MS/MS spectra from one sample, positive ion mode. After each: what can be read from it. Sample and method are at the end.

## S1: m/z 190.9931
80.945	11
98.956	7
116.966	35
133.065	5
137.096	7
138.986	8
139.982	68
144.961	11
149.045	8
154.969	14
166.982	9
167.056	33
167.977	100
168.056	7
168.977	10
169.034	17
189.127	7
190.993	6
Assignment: Reads as inorganic or metal-containing ion. Estimated probability 0.80. It comes off at 406 s.

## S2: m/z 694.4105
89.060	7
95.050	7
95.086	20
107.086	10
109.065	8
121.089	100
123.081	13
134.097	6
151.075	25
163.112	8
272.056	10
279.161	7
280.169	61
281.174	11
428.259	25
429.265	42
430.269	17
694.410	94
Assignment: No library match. No formula scored well. Fragments with one fitting formula: 163.112 C11H15O+, 134.097 C9H12N+, 109.065 C7H9O+, 107.086 C8H11+, 95.086 C7H11+, 89.060 C4H9O2+. It comes off at 407 s.

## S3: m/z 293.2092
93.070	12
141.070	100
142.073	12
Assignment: Ion formula C21H26N+; adduct and structure open. The selected precursor is its M+1 isotope peak. Estimated probability 0.98. It comes off at 408 s.

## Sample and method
Acquired on: Q Exactive HF
Preparation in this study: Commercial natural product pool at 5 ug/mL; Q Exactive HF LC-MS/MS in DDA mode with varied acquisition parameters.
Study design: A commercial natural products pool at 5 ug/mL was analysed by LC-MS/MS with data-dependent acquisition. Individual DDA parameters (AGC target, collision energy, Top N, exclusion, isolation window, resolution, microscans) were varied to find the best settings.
Sample metadata: method: DDA, isolation window setting 4; material: commercial natural products pool; dose: 5 ug/mL
Study: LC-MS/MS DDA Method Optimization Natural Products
Tags: Natural compounds, Parameters, DDA
